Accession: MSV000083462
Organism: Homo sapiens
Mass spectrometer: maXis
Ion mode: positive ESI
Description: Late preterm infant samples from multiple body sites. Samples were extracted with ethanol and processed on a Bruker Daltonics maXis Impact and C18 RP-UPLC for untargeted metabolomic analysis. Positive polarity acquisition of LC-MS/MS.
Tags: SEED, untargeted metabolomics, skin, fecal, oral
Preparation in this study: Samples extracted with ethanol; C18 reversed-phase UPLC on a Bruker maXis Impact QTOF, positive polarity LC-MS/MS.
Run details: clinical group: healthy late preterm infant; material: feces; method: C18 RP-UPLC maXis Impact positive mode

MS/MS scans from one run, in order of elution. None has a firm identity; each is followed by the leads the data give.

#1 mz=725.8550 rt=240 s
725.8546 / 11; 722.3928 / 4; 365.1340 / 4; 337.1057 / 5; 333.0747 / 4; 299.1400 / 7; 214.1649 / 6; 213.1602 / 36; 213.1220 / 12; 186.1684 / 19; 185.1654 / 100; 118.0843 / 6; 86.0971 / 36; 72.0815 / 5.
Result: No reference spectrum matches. Formula: undetermined. By mass alone: 86.0971 C5H12N+, 72.0815 C4H10N+. Often a marker: 86.0971 (leucine or isoleucine immonium); isomers are possible.

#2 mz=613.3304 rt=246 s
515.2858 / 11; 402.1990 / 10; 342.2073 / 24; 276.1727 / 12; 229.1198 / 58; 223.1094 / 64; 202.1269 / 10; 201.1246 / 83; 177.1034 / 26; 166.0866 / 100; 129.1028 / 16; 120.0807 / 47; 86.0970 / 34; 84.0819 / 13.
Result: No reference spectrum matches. Formula: undetermined. By mass alone: 86.0970 C5H12N+, 84.0819 C5H10N+. Often a marker: 86.0970 (leucine or isoleucine immonium); isomers are possible.

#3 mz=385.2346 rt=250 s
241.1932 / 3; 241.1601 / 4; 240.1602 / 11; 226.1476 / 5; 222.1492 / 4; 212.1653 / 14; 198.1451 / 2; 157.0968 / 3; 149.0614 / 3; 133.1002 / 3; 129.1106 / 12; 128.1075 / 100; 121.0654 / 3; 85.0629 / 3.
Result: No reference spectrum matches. Tentative formulas, best first: C19H33N2O6+ (score 0.71, explains 86%). The first would be C19H32N2O6 as [M+H]+.

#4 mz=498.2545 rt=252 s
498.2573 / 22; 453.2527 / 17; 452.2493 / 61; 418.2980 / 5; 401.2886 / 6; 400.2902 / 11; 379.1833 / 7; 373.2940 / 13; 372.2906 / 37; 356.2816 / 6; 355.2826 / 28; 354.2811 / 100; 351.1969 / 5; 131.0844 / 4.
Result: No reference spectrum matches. Tentative formulas, best first: C25H40NO7S+ (score 0.54, explains 88%). Neutral losses: CH2O2 to 452.2493.

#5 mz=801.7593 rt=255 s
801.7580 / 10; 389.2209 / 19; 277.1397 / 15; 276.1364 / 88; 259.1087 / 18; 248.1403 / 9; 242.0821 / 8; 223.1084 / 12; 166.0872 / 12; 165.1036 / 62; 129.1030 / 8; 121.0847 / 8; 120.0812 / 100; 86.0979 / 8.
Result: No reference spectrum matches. Formula: undetermined. By mass alone: 86.0979 C5H12N+.

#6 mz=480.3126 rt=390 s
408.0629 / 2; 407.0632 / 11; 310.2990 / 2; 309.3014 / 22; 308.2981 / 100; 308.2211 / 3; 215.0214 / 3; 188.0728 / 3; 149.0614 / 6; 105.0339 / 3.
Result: Tentatively the lipid LPE 18:1 (C23H46NO7P, [M+H]+). A better scan would help confirm this.

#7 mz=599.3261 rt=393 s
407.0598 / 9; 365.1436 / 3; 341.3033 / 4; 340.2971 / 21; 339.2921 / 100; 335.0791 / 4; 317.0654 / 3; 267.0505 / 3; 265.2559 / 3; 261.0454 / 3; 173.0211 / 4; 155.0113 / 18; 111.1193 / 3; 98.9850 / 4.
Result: C27H52O12P+; most likely C27H51O12P as [M+H]+. No structure assigned. Likely class: Glycerophospholipids. A better scan would help confirm this.

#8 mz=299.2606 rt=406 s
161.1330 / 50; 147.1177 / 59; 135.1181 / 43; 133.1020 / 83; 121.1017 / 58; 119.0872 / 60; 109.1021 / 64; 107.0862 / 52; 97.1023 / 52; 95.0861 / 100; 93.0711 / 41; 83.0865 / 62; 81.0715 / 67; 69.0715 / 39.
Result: Tentatively the lipid FA 16:1;O ethyl ester (C18H34O3, [M+H]+).

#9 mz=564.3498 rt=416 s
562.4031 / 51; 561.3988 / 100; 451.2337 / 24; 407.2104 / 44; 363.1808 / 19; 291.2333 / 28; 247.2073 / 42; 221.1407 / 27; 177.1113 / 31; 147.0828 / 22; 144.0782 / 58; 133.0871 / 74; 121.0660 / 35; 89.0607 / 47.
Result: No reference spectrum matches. Formula: undetermined. By mass alone: 89.0607 C4H9O2+. Often a marker: 89.0607 (polyethylene glycol unit); isomers are possible.

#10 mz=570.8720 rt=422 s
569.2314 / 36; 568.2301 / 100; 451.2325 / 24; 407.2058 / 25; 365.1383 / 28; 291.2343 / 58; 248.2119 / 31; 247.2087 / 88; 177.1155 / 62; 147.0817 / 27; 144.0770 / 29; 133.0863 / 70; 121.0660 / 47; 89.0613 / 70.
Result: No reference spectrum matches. Formula: undetermined. By mass alone: 89.0613 C4H9O2+. Often a marker: 89.0613 (polyethylene glycol unit); isomers are possible.

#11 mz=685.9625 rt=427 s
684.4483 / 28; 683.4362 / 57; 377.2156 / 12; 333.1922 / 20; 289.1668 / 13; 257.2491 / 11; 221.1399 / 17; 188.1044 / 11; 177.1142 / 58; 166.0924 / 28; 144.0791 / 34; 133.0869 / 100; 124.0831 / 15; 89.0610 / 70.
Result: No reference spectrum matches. Formula: undetermined. By mass alone: 89.0610 C4H9O2+. Often a marker: 89.0610 (polyethylene glycol unit); isomers are possible.

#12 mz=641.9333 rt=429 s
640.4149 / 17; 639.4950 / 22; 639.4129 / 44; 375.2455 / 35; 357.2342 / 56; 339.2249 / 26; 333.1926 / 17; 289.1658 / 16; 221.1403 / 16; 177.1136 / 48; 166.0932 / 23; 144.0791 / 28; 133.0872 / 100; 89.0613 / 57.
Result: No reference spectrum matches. Formula: undetermined. By mass alone: 89.0613 C4H9O2+. Often a marker: 89.0613 (polyethylene glycol unit); isomers are possible.

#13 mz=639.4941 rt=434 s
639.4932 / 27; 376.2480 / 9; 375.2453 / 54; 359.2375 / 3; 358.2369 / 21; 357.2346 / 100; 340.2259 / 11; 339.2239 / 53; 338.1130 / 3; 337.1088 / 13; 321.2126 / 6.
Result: Ion formula probably C36H67N2O7+. The call may need more than this one scan.

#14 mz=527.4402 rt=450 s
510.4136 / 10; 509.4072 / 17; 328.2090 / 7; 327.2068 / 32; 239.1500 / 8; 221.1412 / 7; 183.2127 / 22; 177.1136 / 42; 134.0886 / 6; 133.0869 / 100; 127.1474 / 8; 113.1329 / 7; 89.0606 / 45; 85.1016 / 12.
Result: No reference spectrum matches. Formula: undetermined. By mass alone: 127.1474 C9H19+, 113.1329 C8H17+, 89.0606 C4H9O2+, 85.1016 C6H13+. Often a marker: 89.0606 (polyethylene glycol unit); isomers are possible.

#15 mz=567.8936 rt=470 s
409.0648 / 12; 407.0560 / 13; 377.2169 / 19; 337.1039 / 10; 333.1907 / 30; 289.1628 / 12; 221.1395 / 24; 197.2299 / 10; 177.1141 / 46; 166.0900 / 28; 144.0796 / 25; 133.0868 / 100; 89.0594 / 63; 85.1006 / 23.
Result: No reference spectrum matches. Formula: undetermined. By mass alone: 89.0594 C4H9O2+, 85.1006 C6H13+. Often a marker: 89.0594 (polyethylene glycol unit); isomers are possible.

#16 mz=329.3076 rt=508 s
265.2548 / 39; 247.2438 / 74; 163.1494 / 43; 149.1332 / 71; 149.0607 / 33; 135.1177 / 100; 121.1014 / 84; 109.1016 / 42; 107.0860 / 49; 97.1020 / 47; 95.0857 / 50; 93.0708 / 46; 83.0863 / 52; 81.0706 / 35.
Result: [M+H]+ of C20H40O3; a weak lead is ethyl 9-hydroxyoctadecanoate, CCCCCCCCCC(O)CCCCCCCC(=O)OCC or something close to it.
Ranked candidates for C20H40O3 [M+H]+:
  ethyl 18-hydroxyoctadecanoate, CCOC(=O)CCCCCCCCCCCCCCCCCO (7%)
  ethyl 12-hydroxyoctadecanoate, CCCCCCC(O)CCCCCCCCCCC(=O)OCC (5%)
  ethyl 10-hydroxyoctadecanoate, CCCCCCCCC(O)CCCCCCCCC(=O)OCC (3%)
  ethyl 9-hydroxyoctadecanoate, CCCCCCCCCC(O)CCCCCCCC(=O)OCC (3%)
  not listed (82%)

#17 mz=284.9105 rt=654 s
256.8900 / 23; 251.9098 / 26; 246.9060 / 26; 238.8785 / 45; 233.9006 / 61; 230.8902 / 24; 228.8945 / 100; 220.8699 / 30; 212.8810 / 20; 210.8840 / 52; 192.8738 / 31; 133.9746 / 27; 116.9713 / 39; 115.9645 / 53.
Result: Reads as inorganic or metal-containing ion.

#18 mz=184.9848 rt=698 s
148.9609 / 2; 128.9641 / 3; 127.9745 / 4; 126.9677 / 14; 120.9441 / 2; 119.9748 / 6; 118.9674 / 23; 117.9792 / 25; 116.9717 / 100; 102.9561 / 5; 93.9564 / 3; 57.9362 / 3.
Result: Reads as inorganic or metal-containing ion.

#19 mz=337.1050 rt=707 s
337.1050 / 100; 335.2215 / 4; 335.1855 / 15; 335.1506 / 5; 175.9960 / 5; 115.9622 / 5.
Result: Ion formula probably C27H13+. Possibly formed in the source.
